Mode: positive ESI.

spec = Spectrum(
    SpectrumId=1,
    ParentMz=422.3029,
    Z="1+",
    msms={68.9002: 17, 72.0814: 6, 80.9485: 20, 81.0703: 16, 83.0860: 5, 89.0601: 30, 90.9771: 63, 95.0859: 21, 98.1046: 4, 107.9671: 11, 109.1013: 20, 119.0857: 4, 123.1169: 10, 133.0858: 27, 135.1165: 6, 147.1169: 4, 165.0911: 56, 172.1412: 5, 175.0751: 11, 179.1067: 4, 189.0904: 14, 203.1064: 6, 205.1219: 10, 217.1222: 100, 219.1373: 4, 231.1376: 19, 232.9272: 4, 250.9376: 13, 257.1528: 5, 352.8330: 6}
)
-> Tentative composition C23H45KNO3+. Another ion of the same compound would help confirm this. Observed at 257 s.

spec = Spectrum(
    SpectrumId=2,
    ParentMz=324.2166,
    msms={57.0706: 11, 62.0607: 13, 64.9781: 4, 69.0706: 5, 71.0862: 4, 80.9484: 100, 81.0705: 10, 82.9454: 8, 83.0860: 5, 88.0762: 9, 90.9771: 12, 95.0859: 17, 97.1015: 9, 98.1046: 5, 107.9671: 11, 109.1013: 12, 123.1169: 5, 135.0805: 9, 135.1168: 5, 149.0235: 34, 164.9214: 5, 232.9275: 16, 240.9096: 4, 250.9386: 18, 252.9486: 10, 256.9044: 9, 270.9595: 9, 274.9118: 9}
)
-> Tentative composition C18H30NO4+. Much of the strong signal is not assigned to this ion. Observed at 259 s.

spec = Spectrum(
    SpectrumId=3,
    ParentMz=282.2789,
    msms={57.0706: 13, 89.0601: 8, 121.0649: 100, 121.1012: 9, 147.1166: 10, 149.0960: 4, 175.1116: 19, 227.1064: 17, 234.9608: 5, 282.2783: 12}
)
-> Small ions: 57.0706 C4H9+. Ranked ion formulas (unconfirmed): C18H36NO+ (score 0.50, explains 63%). Observed at 252 s.

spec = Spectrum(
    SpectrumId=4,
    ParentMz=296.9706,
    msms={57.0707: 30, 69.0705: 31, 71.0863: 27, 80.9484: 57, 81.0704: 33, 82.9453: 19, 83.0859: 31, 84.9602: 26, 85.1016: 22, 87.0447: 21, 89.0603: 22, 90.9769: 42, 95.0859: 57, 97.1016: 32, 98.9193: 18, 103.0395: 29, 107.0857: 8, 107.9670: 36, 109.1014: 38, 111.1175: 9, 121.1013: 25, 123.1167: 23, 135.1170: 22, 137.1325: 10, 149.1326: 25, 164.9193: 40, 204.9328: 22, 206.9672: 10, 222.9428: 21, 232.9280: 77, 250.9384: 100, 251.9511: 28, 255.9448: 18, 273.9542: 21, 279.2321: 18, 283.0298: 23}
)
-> Mass differences fit CH3NO to 251.9511. Small ions: 95.0859 C7H11+, 89.0603 C4H9O2+, 87.0447 C4H7O2+, 85.1016 C6H13+, 83.0859 C6H11+, 81.0704 C6H9+, 71.0863 C5H11+, 69.0705 C5H9+, 57.0707 C4H9+. Observed at 263 s.

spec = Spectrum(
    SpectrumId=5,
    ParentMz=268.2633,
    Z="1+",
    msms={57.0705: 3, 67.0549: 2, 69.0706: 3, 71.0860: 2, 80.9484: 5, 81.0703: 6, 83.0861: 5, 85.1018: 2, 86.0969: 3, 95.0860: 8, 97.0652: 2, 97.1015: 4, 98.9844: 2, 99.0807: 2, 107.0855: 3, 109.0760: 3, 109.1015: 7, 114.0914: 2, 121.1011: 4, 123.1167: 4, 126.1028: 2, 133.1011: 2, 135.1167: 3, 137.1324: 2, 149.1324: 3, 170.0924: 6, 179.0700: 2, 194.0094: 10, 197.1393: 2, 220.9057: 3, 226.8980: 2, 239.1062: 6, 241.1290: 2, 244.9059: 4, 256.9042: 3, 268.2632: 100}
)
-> Tentative composition C17H34NO+. This spectrum alone may not be enough to confirm it. Observed at 261 s.
Peak formulas, by exact mass: 57.0705 C4H9+; 67.0549 C5H7+; 69.0706 C5H9+; 71.0860 C5H11+; 81.0703 C6H9+; 83.0861 C6H11+; 85.1018 C6H13+; 86.0969 C5H12N+; 95.0860 C7H11+; 97.0652 C6H9O+; 97.1015 C7H13+; 99.0807 C6H11O+; 107.0855 C8H11+; 109.1015 C8H13+; 114.0914 C6H12NO+; 121.1011 C9H13+; 133.1011 C10H13+; 135.1167 C10H15+; 137.1324 C10H17+; 268.2632 C17H34NO+ (precursor)

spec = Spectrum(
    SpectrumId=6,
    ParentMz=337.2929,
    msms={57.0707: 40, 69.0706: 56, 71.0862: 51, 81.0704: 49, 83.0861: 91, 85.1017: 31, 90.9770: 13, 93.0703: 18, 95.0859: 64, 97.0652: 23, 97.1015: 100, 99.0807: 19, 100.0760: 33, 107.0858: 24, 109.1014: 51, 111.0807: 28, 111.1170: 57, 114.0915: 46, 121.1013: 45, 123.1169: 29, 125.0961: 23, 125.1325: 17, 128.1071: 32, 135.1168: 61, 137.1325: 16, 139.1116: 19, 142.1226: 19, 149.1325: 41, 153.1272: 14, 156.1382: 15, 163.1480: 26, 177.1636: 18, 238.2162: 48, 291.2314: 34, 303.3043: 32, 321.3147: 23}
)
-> Small ions: 163.1480 C12H19+, 149.1325 C11H17+, 137.1325 C10H17+, 135.1168 C10H15+, 128.1071 C7H14NO+, 125.1325 C9H17+, 121.1013 C9H13+, 114.0915 C6H12NO+, 111.1170 C8H15+, 111.0807 C7H11O+, 109.1014 C8H13+, 107.0858 C8H11+, 100.0760 C5H10NO+, 99.0807 C6H11O+, 97.1015 C7H13+, 97.0652 C6H9O+, 95.0859 C7H11+, 93.0703 C7H9+, 85.1017 C6H13+, 83.0861 C6H11+, 81.0704 C6H9+, 71.0862 C5H11+, 69.0706 C5H9+, 57.0707 C4H9+. Observed at 265 s.

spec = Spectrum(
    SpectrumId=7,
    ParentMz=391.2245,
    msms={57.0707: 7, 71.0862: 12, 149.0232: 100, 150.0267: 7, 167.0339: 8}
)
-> Tentative composition C21H36KO4+. Another ion of the same compound would help confirm this. Observed at 263 s.

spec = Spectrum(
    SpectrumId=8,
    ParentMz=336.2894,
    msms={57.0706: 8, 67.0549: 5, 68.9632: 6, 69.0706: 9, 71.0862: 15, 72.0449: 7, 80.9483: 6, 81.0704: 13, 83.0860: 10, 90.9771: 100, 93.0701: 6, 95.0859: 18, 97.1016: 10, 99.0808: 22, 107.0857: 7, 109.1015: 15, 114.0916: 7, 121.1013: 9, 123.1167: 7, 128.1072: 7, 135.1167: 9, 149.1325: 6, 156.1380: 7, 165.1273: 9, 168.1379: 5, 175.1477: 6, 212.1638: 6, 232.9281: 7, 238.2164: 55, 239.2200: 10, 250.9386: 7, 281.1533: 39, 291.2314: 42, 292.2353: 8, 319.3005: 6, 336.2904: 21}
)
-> Tentative composition C21H38NO2+. This scan alone may not settle the call. Observed at 264 s.
Peak formulas, by exact mass: 57.0706 C4H9+; 67.0549 C5H7+; 69.0706 C5H9+; 71.0862 C5H11+; 72.0449 C3H6NO+; 81.0704 C6H9+; 83.0860 C6H11+; 93.0701 C7H9+; 95.0859 C7H11+; 97.1016 C7H13+; 99.0808 C6H11O+; 107.0857 C8H11+; 109.1015 C8H13+; 114.0916 C6H12NO+; 121.1013 C9H13+; 128.1072 C7H14NO+; 135.1167 C10H15+; 149.1325 C11H17+; 156.1380 C9H18NO+; 165.1273 C11H17O+; 168.1379 C10H18NO+; 175.1477 C13H19+; 238.2164 C15H28NO+ (C6H10O lost); 291.2314 C19H31O2+ (C2H7N lost); 336.2904 C21H38NO2+ (precursor)

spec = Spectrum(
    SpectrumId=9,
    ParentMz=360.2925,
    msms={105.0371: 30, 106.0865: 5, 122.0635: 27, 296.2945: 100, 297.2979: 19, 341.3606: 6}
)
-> Likely formula C20H41NO2S ([M+H]+, ion C20H42NO2S+). Observed at 259 s.
Peak formulas, by exact mass: 105.0371 C4H9OS+; 106.0865 C4H12NO2+; 122.0635 C4H12NOS+; 296.2945 C19H38NO+ (CH4OS lost)

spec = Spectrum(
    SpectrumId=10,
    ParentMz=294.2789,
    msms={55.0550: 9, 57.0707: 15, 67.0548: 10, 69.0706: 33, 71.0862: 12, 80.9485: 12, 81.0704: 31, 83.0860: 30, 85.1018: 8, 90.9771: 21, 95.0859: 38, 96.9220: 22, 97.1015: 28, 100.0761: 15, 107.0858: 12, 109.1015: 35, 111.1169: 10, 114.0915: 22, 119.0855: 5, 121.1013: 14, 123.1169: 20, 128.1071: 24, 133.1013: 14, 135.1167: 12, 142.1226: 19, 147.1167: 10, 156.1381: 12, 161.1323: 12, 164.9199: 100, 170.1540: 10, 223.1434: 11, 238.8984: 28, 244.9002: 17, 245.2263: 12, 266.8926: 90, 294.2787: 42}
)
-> Small ions: 135.1167 C10H15+, 128.1071 C7H14NO+, 121.1013 C9H13+, 114.0915 C6H12NO+, 111.1169 C8H15+, 109.1015 C8H13+, 107.0858 C8H11+, 100.0761 C5H10NO+, 97.1015 C7H13+, 95.0859 C7H11+, 85.1018 C6H13+, 83.0860 C6H11+, 81.0704 C6H9+, 71.0862 C5H11+, 69.0706 C5H9+, 67.0548 C5H7+, 57.0707 C4H9+, 55.0550 C4H7+. Observed at 264 s.

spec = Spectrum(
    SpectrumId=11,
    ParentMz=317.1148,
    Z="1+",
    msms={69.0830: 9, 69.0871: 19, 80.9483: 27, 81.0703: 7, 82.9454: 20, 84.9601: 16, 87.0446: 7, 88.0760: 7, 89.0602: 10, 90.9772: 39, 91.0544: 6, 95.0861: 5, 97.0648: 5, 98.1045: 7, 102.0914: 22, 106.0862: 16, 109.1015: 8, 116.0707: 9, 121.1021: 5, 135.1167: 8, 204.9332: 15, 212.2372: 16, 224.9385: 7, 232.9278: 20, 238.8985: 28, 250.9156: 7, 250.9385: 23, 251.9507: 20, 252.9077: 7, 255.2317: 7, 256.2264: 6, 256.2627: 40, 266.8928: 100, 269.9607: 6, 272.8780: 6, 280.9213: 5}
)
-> Small ions: 135.1167 C10H15+, 121.1021 C9H13+, 116.0707 C5H10NO2+, 109.1015 C8H13+, 106.0862 C4H12NO2+, 102.0914 C5H12NO+, 95.0861 C7H11+, 91.0544 C7H7+, 89.0602 C4H9O2+, 88.0760 C4H10NO+, 87.0446 C4H7O2+, 81.0703 C6H9+. Observed at 253 s.

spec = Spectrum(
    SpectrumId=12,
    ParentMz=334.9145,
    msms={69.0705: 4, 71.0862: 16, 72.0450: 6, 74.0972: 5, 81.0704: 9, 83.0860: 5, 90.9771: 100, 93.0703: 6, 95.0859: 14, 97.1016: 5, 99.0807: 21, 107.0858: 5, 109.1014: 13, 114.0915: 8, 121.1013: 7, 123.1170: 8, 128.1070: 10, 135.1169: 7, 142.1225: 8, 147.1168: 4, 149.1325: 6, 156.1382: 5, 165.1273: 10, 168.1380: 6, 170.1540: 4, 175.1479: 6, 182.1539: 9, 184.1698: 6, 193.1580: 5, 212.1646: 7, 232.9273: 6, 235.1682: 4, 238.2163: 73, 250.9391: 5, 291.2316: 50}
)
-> Small ions: 121.1013 C9H13+, 114.0915 C6H12NO+, 109.1014 C8H13+, 107.0858 C8H11+, 99.0807 C6H11O+, 97.1016 C7H13+, 95.0859 C7H11+, 93.0703 C7H9+, 81.0704 C6H9+, 72.0450 C3H6NO+, 71.0862 C5H11+. Observed at 265 s.

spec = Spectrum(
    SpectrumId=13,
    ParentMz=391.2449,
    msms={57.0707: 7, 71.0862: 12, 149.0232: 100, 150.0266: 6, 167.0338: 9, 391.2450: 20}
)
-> Tentative composition C21H36NaO5+. This spectrum alone may not be enough to confirm it. Observed at 263 s.
Peak formulas, by exact mass: 57.0707 C4H9+; 71.0862 C5H11+; 149.0232 C8H5O3+; 167.0338 C8H7O4+; 391.2450 C21H36NaO5+ (precursor)
Candidates for C21H36O5 [M+Na]+, with the chance of each: 1,2r-diacetoxy-4r-hydroxy-n-heptadeca-16-yne, C#CCCCCCCCCCCCC(O)CC(COC(C)=O)OC(C)=O, p=6%; [(2R,4R)-2-acetyloxy-1-hydroxyheptadec-16-yn-4-yl] acetate, C#CCCCCCCCCCCCC(CC(CO)OC(C)=O)OC(C)=O, p=6%; 1,4r-diacetoxy-2r-hydroxy-n-heptadec-16-yne, C#CCCCCCCCCCCCC(CC(O)COC(C)=O)OC(C)=O, p=3%; none of these, p=85%

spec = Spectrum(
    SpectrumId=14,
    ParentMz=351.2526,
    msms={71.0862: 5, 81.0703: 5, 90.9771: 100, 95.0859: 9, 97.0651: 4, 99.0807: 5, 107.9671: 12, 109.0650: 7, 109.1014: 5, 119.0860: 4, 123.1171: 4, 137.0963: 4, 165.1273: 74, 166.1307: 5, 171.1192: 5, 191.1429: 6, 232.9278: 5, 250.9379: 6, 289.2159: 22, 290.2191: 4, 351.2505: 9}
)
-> Tentative composition C21H35O4+. Much of the strong signal is not assigned to this ion. Observed at 262 s.

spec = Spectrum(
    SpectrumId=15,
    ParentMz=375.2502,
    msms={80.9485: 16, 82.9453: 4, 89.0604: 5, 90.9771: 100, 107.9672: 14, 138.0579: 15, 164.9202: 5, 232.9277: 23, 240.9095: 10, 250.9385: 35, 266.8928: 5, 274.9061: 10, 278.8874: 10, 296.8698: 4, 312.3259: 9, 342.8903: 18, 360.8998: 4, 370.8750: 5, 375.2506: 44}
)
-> The ion is C21H36NaO4+. Another ion of the same compound would help confirm this. Much of the strong signal is not assigned to this ion. Observed at 260 s.

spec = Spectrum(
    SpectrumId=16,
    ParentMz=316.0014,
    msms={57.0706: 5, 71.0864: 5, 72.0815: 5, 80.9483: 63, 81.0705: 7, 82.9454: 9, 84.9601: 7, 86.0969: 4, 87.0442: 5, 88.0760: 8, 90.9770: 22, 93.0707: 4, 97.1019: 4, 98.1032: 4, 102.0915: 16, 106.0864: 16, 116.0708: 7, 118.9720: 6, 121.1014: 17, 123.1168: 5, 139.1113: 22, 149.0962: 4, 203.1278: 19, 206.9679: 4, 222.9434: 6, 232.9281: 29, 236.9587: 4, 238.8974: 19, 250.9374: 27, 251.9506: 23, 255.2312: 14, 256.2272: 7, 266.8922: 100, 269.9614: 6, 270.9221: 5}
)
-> Small ions: 106.0864 C4H12NO2+, 102.0915 C5H12NO+, 88.0760 C4H10NO+, 87.0442 C4H7O2+, 81.0705 C6H9+, 71.0864 C5H11+. Observed at 266 s.

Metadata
Sample origin: Mus musculus
Acquired on: Q Exactive Plus
Strain: Neuro-2a
Material: cells
Treatment: acetamiprid
Title: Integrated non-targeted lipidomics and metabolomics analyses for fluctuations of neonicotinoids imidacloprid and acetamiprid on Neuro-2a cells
